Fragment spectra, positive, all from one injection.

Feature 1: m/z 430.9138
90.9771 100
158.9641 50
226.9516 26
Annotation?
Reads as salt cluster ion (C6H6O12Na7+). (p = 0.84). It comes off at 13.0 min.

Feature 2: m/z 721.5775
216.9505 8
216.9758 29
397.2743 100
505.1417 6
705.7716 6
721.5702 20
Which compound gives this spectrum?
Best ion formula, uncertain: C42H82NaO5S+. This ion alone may not settle the call. It comes off at 13.1 min.

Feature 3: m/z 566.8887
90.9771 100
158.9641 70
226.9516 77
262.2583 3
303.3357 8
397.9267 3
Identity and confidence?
Likely inorganic or metal-containing ion. (p = 0.80). It comes off at 13.1 min.

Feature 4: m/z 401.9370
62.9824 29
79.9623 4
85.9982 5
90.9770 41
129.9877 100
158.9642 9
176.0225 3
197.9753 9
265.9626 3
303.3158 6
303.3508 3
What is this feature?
Likely inorganic or metal-containing ion. (p = 0.80). It comes off at 13.1 min.

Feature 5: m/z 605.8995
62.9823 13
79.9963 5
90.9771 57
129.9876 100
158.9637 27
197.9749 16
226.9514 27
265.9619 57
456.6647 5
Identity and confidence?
Likely inorganic or metal-containing ion. (p = 0.80). It comes off at 13.2 min.

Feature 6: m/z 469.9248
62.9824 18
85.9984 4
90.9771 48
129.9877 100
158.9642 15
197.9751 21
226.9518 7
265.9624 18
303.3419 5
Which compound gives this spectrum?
Likely inorganic or metal-containing ion. (p = 0.80). It comes off at 13.2 min.

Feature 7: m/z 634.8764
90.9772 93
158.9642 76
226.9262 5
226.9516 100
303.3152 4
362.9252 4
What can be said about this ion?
Likely inorganic or metal-containing ion. (p = 0.80). It comes off at 13.2 min.

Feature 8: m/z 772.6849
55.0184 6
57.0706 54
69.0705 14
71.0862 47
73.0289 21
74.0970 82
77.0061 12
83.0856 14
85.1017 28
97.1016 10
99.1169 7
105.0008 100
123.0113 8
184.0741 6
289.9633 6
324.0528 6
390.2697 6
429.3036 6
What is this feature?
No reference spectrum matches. No confident formula. Small ions: 99.1169 C7H15+, 97.1016 C7H13+, 85.1017 C6H13+, 83.0856 C6H11+, 74.0970 C4H12N+, 73.0289 C3H5O2+, 71.0862 C5H11+, 69.0705 C5H9+, 55.0184 C3H3O+. It comes off at 13.3 min.

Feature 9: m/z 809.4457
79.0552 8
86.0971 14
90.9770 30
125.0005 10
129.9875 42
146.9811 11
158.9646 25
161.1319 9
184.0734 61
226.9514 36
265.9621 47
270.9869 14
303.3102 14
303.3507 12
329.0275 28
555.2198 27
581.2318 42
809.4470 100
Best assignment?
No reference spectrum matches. No confident formula. Small ions: 86.0971 C5H12N+. It comes off at 13.4 min.

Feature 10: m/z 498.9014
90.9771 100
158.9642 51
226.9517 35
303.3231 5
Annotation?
Reads as salt cluster ion (C7H3O10F6Na6+). (p = 0.96). It comes off at 13.5 min.

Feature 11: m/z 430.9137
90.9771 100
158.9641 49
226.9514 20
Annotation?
Reads as salt cluster ion (C6H6O12Na7+). (p = 0.84). It comes off at 13.6 min.

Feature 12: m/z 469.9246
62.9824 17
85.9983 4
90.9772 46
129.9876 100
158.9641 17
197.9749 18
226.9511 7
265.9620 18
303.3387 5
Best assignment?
Likely inorganic or metal-containing ion. (p = 0.80). It comes off at 13.7 min.

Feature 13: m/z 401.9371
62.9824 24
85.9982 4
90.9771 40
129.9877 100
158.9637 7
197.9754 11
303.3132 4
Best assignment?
Likely inorganic or metal-containing ion. (p = 0.80). It comes off at 13.7 min.

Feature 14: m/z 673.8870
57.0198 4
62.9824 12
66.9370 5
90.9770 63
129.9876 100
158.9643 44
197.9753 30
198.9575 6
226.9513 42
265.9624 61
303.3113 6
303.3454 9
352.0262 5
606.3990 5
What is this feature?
Likely inorganic or metal-containing ion. (p = 0.80). It comes off at 13.7 min.

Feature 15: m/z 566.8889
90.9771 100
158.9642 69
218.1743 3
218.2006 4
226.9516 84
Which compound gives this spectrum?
Likely inorganic or metal-containing ion. (p = 0.80). It comes off at 13.8 min.

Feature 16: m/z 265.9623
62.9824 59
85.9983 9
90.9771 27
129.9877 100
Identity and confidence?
Likely inorganic or metal-containing ion. (p = 0.80). It comes off at 13.8 min.

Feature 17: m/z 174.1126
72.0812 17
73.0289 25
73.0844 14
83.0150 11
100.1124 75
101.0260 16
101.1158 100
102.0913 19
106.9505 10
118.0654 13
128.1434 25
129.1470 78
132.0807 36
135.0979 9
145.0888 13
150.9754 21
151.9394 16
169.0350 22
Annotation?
Best ion formula, uncertain: C8H16NO3+. This scan alone may not settle the call. It comes off at 13.9 min.

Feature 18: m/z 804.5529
60.0815 4 C3H10N+
86.0970 33 C5H12N+
125.0000 10
146.9818 23 C2H5NaO4P+
184.0734 100
621.4846 15
Identity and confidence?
Best ion formula, uncertain: C44H80NNaO8P+. (p = 0.88). It comes off at 13.9 min.

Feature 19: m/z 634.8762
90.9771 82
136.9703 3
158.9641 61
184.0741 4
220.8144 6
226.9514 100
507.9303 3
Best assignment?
Likely inorganic or metal-containing ion. (p = 0.80). It comes off at 14.0 min.

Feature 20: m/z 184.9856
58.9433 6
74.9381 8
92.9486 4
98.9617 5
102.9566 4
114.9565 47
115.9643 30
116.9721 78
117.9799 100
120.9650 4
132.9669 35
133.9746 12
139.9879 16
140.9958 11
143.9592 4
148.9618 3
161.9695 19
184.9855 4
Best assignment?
Likely inorganic or metal-containing ion. (p = 0.80). It comes off at 14.0 min.

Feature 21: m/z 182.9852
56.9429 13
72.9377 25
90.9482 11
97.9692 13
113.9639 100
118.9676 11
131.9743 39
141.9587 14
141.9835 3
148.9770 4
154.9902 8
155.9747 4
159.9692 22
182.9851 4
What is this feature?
Likely inorganic or metal-containing ion. (p = 0.80). It comes off at 14.0 min.

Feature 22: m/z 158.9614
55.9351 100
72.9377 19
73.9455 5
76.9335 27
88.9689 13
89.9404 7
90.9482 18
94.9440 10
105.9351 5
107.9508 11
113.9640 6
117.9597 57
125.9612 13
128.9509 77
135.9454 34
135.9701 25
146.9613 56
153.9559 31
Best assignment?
Likely inorganic or metal-containing ion. (p = 0.80). It comes off at 14.0 min.

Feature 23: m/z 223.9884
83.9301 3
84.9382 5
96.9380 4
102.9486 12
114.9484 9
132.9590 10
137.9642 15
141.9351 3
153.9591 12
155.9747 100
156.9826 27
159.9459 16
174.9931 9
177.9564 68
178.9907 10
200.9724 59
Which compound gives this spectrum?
Likely inorganic or metal-containing ion. (p = 0.80). It comes off at 14.0 min.

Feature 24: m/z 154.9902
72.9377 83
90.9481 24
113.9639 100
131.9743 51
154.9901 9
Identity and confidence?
Likely inorganic or metal-containing ion. (p = 0.80). It comes off at 14.0 min.

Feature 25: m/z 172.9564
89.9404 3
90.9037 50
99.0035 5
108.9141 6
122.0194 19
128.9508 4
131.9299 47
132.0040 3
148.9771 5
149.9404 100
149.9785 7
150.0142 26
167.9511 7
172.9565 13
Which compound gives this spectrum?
Likely inorganic or metal-containing ion. (p = 0.80). It comes off at 14.0 min.

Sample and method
Source given for the study: environmental samples
Mass spectrometer: Q Exactive HF
Preparation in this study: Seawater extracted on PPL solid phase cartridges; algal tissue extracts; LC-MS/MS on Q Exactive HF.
Material: algal tissue extract
Setting: kelp forest site 2
Project: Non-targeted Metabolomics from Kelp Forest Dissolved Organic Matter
